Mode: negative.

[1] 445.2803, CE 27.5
59.0138 = 100 C2H3O2-
61.9883 = 3
91.0402 = 5 C3H7O3-
311.2225 = 20 C18H31O4-
Interpretation: Tentative composition C23H41O8-. Confidence 0.73.

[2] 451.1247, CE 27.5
83.0137 = 2
95.0503 = 2
97.0295 = 4 C5H5O2-
109.0295 = 17 C6H5O2-
121.0294 = 2
123.0453 = 9 C7H7O2-
125.0245 = 12 C6H5O3-
137.0245 = 9 C7H5O3-
139.0403 = 2
149.0244 = 6 C8H5O3-
151.0403 = 7 C8H7O3-
161.0609 = 4 C10H9O2-
164.0116 = 2
165.0194 = 4 C8H5O4-
179.0349 = 5 C9H7O4-
187.0401 = 3
188.0478 = 3
203.0713 = 10 C12H11O3-
205.0506 = 7 C11H9O4-
221.0816 = 2
245.0819 = 15 C14H13O4-
289.0719 = 100 C15H13O6-
290.0753 = 8
313.0707 = 2
Interpretation: [M-H]- of C21H24O11; a weak lead is Catechin 7-O-glucopyranoside, OCC1OC(Oc2cc(O)c3c(c2)OC(c2ccc(O)c(O)c2)C(O)C3)C(O)C(O)C1O or something close to it. Likely class: Flavonoids. Confidence 0.52.
Candidates for C21H24O11 [M-H]-, with the chance of each: 0.38 Catechin 7-O-glucopyranoside, OCC1OC(Oc2cc(O)c3c(c2)OC(c2ccc(O)c(O)c2)C(O)C3)C(O)C(O)C1O | 0.14 Catechin-5-O-glucoside, OCC1OC(Oc2cc(O)cc3c2CC(O)C(c2ccc(O)c(O)c2)O3)C(O)C(O)C1O | 0.48 none of these

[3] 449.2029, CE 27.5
57.0344 = 4 C3H5O-
59.0138 = 100 C2H3O2-
61.9883 = 28
65.0033 = 5 C4HO-
71.0138 = 16 C3H3O2-
73.0294 = 5 C3H5O2-
83.0138 = 4
85.0295 = 17 C4H5O2-
89.0245 = 12 C3H5O3-
93.0345 = 4
99.0452 = 6 C5H7O2-
101.0246 = 10 C4H5O3-
107.0141 = 7
109.0295 = 3
113.0245 = 7 C5H5O3-
119.0349 = 4
125.0246 = 3
129.0193 = 3
135.0453 = 32 C8H7O2-
151.0038 = 41
165.0917 = 3
165.1287 = 5 C11H17O-
173.0453 = 8 C7H9O5-
191.0563 = 15 C7H11O6-
207.1388 = 5 C13H19O2-
209.1183 = 20 C12H17O3-
225.1493 = 5 C13H21O3-
231.1027 = 3
251.1282 = 3
257.0820 = 3
269.1393 = 77 C14H21O5-
270.1433 = 5
287.0561 = 48
287.1482 = 6
347.1697 = 3
449.1972 = 44
Interpretation: Tentative composition C20H33O11-. Confidence 0.78.

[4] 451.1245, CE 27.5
57.0345 = 4 C3H5O-
59.0138 = 23 C2H3O2-
61.9883 = 7
71.0137 = 4
81.0345 = 4
83.0139 = 6 C4H3O2-
85.0297 = 4
93.0345 = 3
95.0502 = 4
96.9601 = 9
97.0295 = 9 C5H5O2-
109.0295 = 29 C6H5O2-
121.0294 = 5 C7H5O2-
123.0453 = 21 C7H7O2-
125.0245 = 19 C6H5O3-
137.0245 = 35 C7H5O3-
139.0401 = 6 C7H7O3-
149.0245 = 8 C8H5O3-
151.0401 = 15 C8H7O3-
159.0449 = 4
161.0606 = 8 C10H9O2-
164.0115 = 6
165.0193 = 11 C8H5O4-
175.0403 = 4
179.0351 = 9 C9H7O4-
187.0403 = 6 C11H7O3-
188.0478 = 5
191.0559 = 6 C7H11O6-
202.0634 = 4
203.0715 = 21 C12H11O3-
205.0505 = 12 C11H9O4-
221.0819 = 7 C12H13O4-
245.0818 = 34 C14H13O4-
289.0718 = 100 C15H13O6-
290.0749 = 7
451.1248 = 68 precursor
Interpretation: [M-H]- of C21H24O11; a weak lead is Catechin 7-O-glucopyranoside, OCC1OC(Oc2cc(O)c3c(c2)OC(c2ccc(O)c(O)c2)C(O)C3)C(O)C(O)C1O or something close to it. Likely class: Flavonoids. Confidence 0.52.
Candidates for C21H24O11 [M-H]-, with the chance of each: 0.38 Catechin 7-O-glucopyranoside, OCC1OC(Oc2cc(O)c3c(c2)OC(c2ccc(O)c(O)c2)C(O)C3)C(O)C(O)C1O | 0.14 Catechin-5-O-glucoside, OCC1OC(Oc2cc(O)cc3c2CC(O)C(c2ccc(O)c(O)c2)O3)C(O)C(O)C1O | 0.48 none of these

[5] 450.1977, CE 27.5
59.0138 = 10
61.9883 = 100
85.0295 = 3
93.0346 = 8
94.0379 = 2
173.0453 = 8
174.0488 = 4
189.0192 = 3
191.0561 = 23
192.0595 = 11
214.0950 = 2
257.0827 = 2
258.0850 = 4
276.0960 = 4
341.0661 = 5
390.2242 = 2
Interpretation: Small ions: 93.0346 C6H5O-, 59.0138 C2H3O2-.

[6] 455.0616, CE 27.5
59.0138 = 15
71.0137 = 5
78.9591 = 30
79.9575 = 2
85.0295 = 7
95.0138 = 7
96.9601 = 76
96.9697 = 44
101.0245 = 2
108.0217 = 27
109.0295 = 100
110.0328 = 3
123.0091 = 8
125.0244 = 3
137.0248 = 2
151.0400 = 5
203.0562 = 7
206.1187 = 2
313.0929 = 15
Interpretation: Small ions: 109.0295 C6H5O2-, 95.0138 C5H3O2-, 85.0295 C4H5O2-, 59.0138 C2H3O2-.

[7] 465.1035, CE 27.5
59.0137 = 8 C2H3O2-
65.0032 = 7 C4HO-
81.0346 = 19 C5H5O-
83.0138 = 10 C4H3O2-
93.0343 = 16 C6H5O-
95.0506 = 7 C6H7O-
97.0295 = 11 C5H5O2-
99.0453 = 12 C5H7O2-
121.0295 = 11 C7H5O2-
123.0452 = 13 C7H7O2-
125.0244 = 70 C6H5O3-
137.0245 = 22 C7H5O3-
149.0243 = 14 C8H5O3-
151.0038 = 11
151.0400 = 12 C8H7O3-
153.0194 = 14 C7H5O4-
163.0033 = 10
165.0191 = 16 C8H5O4-
167.0348 = 77 C8H7O4-
177.0194 = 17 C9H5O4-
179.0347 = 14 C9H7O4-
193.0141 = 37 C9H5O5-
195.0296 = 31 C9H7O5-
197.0457 = 22 C9H9O5-
205.0141 = 27
207.0297 = 21 C10H7O5-
211.0249 = 7 C9H7O6-
223.0245 = 50 C10H7O6-
225.0401 = 21 C10H9O6-
235.0240 = 7
251.0197 = 8 C11H7O7-
253.0349 = 15
345.0612 = 100
346.0622 = 8
375.0720 = 31 C18H15O9- (loss of C3H6O3)
465.1017 = 17 precursor
Interpretation: Ion formula C21H21O12-; adduct and structure open. Likely class: Flavonoids. Confidence 1.00.

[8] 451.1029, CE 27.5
59.0137 = 3
61.9883 = 3
93.0346 = 3
109.0295 = 26 C6H5O2-
123.0454 = 11 C7H7O2-
133.0296 = 4
145.0299 = 2
147.0450 = 4
151.0403 = 5 C8H7O3-
161.0245 = 7 C9H5O3-
173.0458 = 2
177.0192 = 26 C9H5O4-
189.0192 = 49
190.0269 = 11 C10H6O4-•
191.0351 = 10 C10H7O4-
203.0353 = 6 C11H7O4-
216.0065 = 7
217.0141 = 32
218.0210 = 2
219.0298 = 12 C11H7O5-
231.0297 = 11 C12H7O5-
299.0555 = 2
341.0663 = 100 C18H13O7-
342.0699 = 10
451.1028 = 31 precursor
Interpretation: C24H19O9-; most likely C24H20O9 as [M-H]-. No structure assigned. Likely class: Flavonoids. Confidence 1.00.
Candidates for C24H20O9 [M-H]-, with the chance of each: 0.30 Cinchonain-Ib, O=C1CC(c2ccc(O)c(O)c2)c2c(cc(O)c3c2OC(c2ccc(O)c(O)c2)C(O)C3)O1 | 0.21 cinchonain Id, O=C1CC(c2ccc(O)c(O)c2)c2c(O)cc3c(c2O1)CC(O)C(c1ccc(O)c(O)c1)O3 | 0.05 O=C1CC(c2ccc(O)c(O)c2)c2c(cc3c(c2O)CC(O)C(c2ccc(O)c(O)c2)O3)O1 | 0.44 none of these

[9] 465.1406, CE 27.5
59.0138 = 37 C2H3O2-
61.9883 = 24
71.0138 = 14 C3H3O2-
78.9590 = 14
85.0295 = 12 C4H5O2-
89.0245 = 12 C3H5O3-
93.0347 = 9 C6H5O-
96.9601 = 100
96.9694 = 24
101.0243 = 9 C4H5O3-
102.9860 = 7
119.0348 = 6 C4H7O4-
125.0243 = 19 C6H5O3-
147.0451 = 5 C9H7O2-
151.0037 = 5
161.0456 = 6 C6H9O5-
167.0349 = 19 C8H7O4-
172.0530 = 9
173.0454 = 13 C7H9O5-
173.0605 = 6 C11H9O2-
174.0323 = 14 C10H6O3-•
175.0398 = 18 C10H7O3-
187.0403 = 6 C11H7O3-
189.0555 = 13 C11H9O3-
191.0560 = 61 C7H11O6-
192.0126 = 8
229.0869 = 36 C14H13O3-
247.0973 = 19 C14H15O4-
248.0384 = 22
273.0767 = 86 C15H13O5-
274.0800 = 6
285.0396 = 6
291.0883 = 6 C15H15O6-
292.0284 = 12
303.0506 = 9
405.2126 = 17
Interpretation: Ion formula C22H25O11-; adduct and structure open. Confidence 0.95.

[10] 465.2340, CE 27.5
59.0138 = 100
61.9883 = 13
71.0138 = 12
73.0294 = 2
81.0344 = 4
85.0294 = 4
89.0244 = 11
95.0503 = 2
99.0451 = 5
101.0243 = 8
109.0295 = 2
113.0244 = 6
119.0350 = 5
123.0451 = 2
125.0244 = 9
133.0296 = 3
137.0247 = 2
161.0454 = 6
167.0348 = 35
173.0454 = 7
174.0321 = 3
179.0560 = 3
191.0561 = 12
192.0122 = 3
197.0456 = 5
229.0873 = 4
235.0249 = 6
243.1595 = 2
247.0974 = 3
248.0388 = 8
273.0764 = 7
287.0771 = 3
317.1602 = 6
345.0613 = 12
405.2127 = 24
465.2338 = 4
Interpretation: Losses from the precursor: C2H4O2 to 405.2127. Small ions: 125.0244 C6H5O3-, 113.0244 C5H5O3-, 101.0243 C4H5O3-, 89.0244 C3H5O3-, 71.0138 C3H3O2-, 59.0138 C2H3O2-.

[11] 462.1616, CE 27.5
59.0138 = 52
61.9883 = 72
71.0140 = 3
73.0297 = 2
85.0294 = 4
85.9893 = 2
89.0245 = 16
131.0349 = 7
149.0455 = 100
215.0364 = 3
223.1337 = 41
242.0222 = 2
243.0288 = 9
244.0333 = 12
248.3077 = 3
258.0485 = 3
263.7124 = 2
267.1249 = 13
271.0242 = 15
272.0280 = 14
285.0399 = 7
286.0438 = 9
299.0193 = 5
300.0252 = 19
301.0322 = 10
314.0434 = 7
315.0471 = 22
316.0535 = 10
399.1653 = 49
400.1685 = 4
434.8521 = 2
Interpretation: Small ions: 89.0245 C3H5O3-, 59.0138 C2H3O2-. Often a marker: 89.0245 (lactate); isomers are possible.

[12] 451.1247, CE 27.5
59.0139 = 3
83.0138 = 3
95.0503 = 2
96.9602 = 12
97.0296 = 5 C5H5O2-
109.0296 = 20 C6H5O2-
121.0296 = 2
123.0453 = 13 C7H7O2-
125.0246 = 15 C6H5O3-
135.0452 = 2
137.0245 = 10 C7H5O3-
139.0401 = 3
149.0245 = 7 C8H5O3-
151.0402 = 7 C8H7O3-
161.0244 = 2
161.0609 = 4 C10H9O2-
164.0119 = 2
165.0195 = 5 C8H5O4-
167.0349 = 2
175.0401 = 2
179.0349 = 5 C9H7O4-
187.0403 = 4
188.0478 = 3
191.0562 = 31 C7H11O6-
203.0715 = 12 C12H11O3-
205.0505 = 6 C11H9O4-
221.0821 = 3
245.0818 = 17 C14H13O4-
289.0720 = 100 C15H13O6-
290.0757 = 8
353.0883 = 6 C16H17O9- (loss of C5H6O2)
451.1269 = 3 precursor
Interpretation: [M-H]- of C21H24O11; a weak lead is Catechin 7-O-glucopyranoside, OCC1OC(Oc2cc(O)c3c(c2)OC(c2ccc(O)c(O)c2)C(O)C3)C(O)C(O)C1O or something close to it. Likely class: Flavonoids. Confidence 0.52.
Candidates for C21H24O11 [M-H]-, with the chance of each: 0.38 Catechin 7-O-glucopyranoside, OCC1OC(Oc2cc(O)c3c(c2)OC(c2ccc(O)c(O)c2)C(O)C3)C(O)C(O)C1O | 0.14 Catechin-5-O-glucoside, OCC1OC(Oc2cc(O)cc3c2CC(O)C(c2ccc(O)c(O)c2)O3)C(O)C(O)C1O | 0.48 none of these

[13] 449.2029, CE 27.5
57.0344 = 4 C3H5O-
59.0138 = 100 C2H3O2-
61.9883 = 28
65.0033 = 5 C4HO-
71.0138 = 16 C3H3O2-
73.0294 = 5 C3H5O2-
83.0138 = 4
85.0295 = 17 C4H5O2-
89.0245 = 12 C3H5O3-
93.0345 = 4
99.0452 = 6 C5H7O2-
101.0246 = 10 C4H5O3-
107.0141 = 7
109.0295 = 3
113.0245 = 7 C5H5O3-
119.0349 = 4
125.0246 = 3
129.0193 = 3
135.0453 = 32 C8H7O2-
151.0038 = 41
165.0917 = 3
165.1287 = 5 C11H17O-
173.0453 = 8 C7H9O5-
191.0563 = 15 C7H11O6-
207.1388 = 5 C13H19O2-
209.1183 = 20 C12H17O3-
225.1493 = 5 C13H21O3-
231.1027 = 3
251.1282 = 3
257.0820 = 3
269.1393 = 77 C14H21O5-
270.1433 = 5
287.0561 = 48
287.1482 = 6
347.1697 = 3
449.1972 = 44
Interpretation: Tentative composition C20H33O11-. Confidence 0.78.

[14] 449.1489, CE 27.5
59.0137 = 3 C2H3O2-
61.9883 = 3
62.9641 = 20
67.0188 = 3 C4H3O-
71.0137 = 1
78.9591 = 51 O3P-
80.9747 = 29 H2O3P-
87.0087 = 4 C3H3O3-
93.0346 = 21 C6H5O-
111.0450 = 3 C6H7O2-
133.0297 = 3 C8H5O2-
134.0374 = 5
135.0452 = 3 C8H7O2-
137.0247 = 1
149.0010 = 12 C4H6O4P-
155.0350 = 1
161.0242 = 1
162.0320 = 2
173.0455 = 24 C7H9O5-
179.0116 = 1
191.0561 = 10
205.1596 = 7 C14H21O-
231.1025 = 4 C14H15O3-
242.9826 = 4 C5H9O7P2-
275.0927 = 9 C15H15O5-
285.1260 = 2
355.1677 = 16 C18H28O5P- (loss of CH3O3P)
356.1700 = 2
385.1785 = 20
386.1823 = 1
449.1494 = 100 precursor
Interpretation: Tentative composition C19H31O8P2-. Confidence 0.70.

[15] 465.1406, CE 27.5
59.0138 = 37 C2H3O2-
61.9883 = 24
71.0138 = 14 C3H3O2-
78.9590 = 14
85.0295 = 12 C4H5O2-
89.0245 = 12 C3H5O3-
93.0347 = 9 C6H5O-
96.9601 = 100
96.9694 = 24
101.0243 = 9 C4H5O3-
102.9860 = 7
119.0348 = 6 C4H7O4-
125.0243 = 19 C6H5O3-
147.0451 = 5 C9H7O2-
151.0037 = 5
161.0456 = 6 C6H9O5-
167.0349 = 19 C8H7O4-
172.0530 = 9
173.0454 = 13 C7H9O5-
173.0605 = 6 C11H9O2-
174.0323 = 14 C10H6O3-•
175.0398 = 18 C10H7O3-
187.0403 = 6 C11H7O3-
189.0555 = 13 C11H9O3-
191.0560 = 61 C7H11O6-
192.0126 = 8
229.0869 = 36 C14H13O3-
247.0973 = 19 C14H15O4-
248.0384 = 22
273.0767 = 86 C15H13O5-
274.0800 = 6
285.0396 = 6
291.0883 = 6 C15H15O6-
292.0284 = 12
303.0506 = 9
405.2126 = 17
Interpretation: Ion formula C22H25O11-; adduct and structure open. Confidence 0.95.

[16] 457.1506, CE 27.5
156.0219 = 3
186.0325 = 2
198.0322 = 4
214.0267 = 2
226.0267 = 4
229.0506 = 2
242.0221 = 14
254.0217 = 2
270.0168 = 76
271.0204 = 4
285.0405 = 29 C15H9O6-
298.0117 = 5
313.0353 = 70 C16H9O7-
314.0389 = 4
328.0587 = 100 C17H12O7-•
329.0623 = 8
457.1513 = 5 precursor
Interpretation: Tentative composition C24H25O9-. Confidence 0.64.

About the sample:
Source given for the study: Zanthoxylum armatum
Acquired on: Q Exactive
Project: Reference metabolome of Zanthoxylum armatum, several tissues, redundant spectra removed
